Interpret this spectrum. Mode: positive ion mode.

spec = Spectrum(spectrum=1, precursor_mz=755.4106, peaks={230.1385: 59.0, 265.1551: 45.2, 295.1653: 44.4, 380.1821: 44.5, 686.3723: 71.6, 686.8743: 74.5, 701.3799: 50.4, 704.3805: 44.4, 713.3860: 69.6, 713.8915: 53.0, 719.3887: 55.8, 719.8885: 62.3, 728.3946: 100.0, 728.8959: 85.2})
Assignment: Precursor loses 2 H2O to 719.3887, 3 H2O to 701.3799. It comes off at 4.0 min.

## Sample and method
Sample origin: Mus musculus
Mass spectrometer: impact
Study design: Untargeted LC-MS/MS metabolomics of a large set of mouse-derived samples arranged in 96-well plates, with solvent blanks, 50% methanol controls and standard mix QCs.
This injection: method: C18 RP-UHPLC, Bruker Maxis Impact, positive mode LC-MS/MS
